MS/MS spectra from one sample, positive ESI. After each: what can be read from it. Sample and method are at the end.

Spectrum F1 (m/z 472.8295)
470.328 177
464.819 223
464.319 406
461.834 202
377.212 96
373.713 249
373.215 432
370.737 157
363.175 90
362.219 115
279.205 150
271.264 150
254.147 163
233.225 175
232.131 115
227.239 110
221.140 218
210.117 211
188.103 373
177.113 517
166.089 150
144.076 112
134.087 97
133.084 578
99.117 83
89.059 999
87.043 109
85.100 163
Small ions: 99.117 C7H15+, 89.059 C4H9O2+, 87.043 C4H7O2+, 85.100 C6H13+. Often a marker: 89.059 (polyethylene glycol unit); isomers are possible. Elutes at 6.9 min.

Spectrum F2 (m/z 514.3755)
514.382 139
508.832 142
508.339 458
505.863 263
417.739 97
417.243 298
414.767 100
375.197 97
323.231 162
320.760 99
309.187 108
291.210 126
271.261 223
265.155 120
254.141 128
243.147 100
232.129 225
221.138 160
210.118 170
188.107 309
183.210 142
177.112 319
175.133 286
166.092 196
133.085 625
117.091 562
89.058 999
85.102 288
Ion formula probably C28H52NO7+. A better scan would help confirm this. Elutes at 6.8 min.

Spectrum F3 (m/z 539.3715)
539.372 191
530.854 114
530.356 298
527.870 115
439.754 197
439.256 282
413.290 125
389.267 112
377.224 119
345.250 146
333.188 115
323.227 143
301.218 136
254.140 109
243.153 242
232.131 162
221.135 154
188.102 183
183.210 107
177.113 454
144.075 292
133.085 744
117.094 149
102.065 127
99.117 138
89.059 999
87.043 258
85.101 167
Small ions: 144.075 C5H10N3O2+, 99.117 C7H15+, 89.059 C4H9O2+, 87.043 C4H7O2+, 85.101 C6H13+. Often a marker: 89.059 (polyethylene glycol unit); isomers are possible. Elutes at 6.8 min.

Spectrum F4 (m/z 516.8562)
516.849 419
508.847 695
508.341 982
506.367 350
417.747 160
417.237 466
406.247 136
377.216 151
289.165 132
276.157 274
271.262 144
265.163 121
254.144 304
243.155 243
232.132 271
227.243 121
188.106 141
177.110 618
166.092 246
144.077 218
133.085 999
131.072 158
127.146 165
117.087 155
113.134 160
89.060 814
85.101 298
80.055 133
Small ions: 133.085 C6H13O3+, 89.060 C4H9O2+, 85.101 C6H13+. Often a marker: 133.085 (polyethylene glycol unit), 89.060 (polyethylene glycol unit); isomers are possible. Elutes at 6.8 min.

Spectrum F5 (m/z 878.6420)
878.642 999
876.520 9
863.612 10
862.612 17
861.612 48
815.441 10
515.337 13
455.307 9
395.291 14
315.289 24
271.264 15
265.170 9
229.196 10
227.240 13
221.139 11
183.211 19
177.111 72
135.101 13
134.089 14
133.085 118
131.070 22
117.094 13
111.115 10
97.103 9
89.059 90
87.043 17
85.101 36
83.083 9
Ion formula probably C43H92NO16+. Elutes at 6.9 min.
Chance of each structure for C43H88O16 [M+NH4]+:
- CCCCCCCCCCCCCOCCOCCOCCOCCOCCOCCOCCOCCOCCOCCOCCOCCOCCOCCOCCO: 0.36
- CC(C)CCCCCCCCCCOCCOCCOCCOCCOCCOCCOCCOCCOCCOCCOCCOCCOCCOCCOCCO: 0.07
- none of these: 0.57
Annotated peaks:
- 85.101 = C6H13+
- 87.043 = C4H7O2+
- 89.059 = C4H9O2+
- 131.070 = C6H11O3+
- 133.085 = C6H13O3+
- 135.101 = C6H15O3+
- 177.111 = C8H17O4+
- 315.289 = C19H39O3+
- 395.291 = C27H39O2+
- 861.612 = C43H89O16+ loss of NH3
- 878.642 = C43H92NO16+ precursor

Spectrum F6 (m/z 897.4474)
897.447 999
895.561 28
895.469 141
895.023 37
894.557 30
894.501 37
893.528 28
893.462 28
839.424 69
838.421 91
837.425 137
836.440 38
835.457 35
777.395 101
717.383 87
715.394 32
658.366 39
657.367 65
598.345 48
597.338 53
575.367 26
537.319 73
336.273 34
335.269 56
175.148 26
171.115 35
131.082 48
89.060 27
Losses from the precursor: C2H4O2 to 837.425, C6H12O6 to 717.383. Small ions: 89.060 C4H9O2+. Often a marker: 89.060 (polyethylene glycol unit); isomers are possible. Elutes at 6.8 min.

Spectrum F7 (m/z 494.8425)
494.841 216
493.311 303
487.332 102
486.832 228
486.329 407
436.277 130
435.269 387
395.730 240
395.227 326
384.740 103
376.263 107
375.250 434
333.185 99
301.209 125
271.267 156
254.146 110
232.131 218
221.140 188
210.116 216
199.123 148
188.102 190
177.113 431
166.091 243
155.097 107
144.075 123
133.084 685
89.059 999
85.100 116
Small ions: 144.075 C5H10N3O2+, 89.059 C4H9O2+, 85.100 C6H13+. Often a marker: 89.059 (polyethylene glycol unit); isomers are possible. Elutes at 6.8 min.

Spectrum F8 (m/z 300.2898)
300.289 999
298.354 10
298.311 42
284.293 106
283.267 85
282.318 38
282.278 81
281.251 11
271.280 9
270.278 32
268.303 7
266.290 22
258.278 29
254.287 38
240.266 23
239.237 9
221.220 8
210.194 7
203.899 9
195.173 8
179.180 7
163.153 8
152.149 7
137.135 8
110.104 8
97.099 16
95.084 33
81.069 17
Ion formula C18H38NO2+; adduct and structure open. Elutes at 6.8 min.

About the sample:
Source: Homo sapiens
Instrument: maXis impact HD
Run details: material: stool (fecal swab); extract: 90% ethanol-water; method: reverse-phase C18 LC-MS, maXis Impact HD qTOF
Study: American Gut Phase 1 - Metabolomics
Tags: human, stool, fecal, metabolome
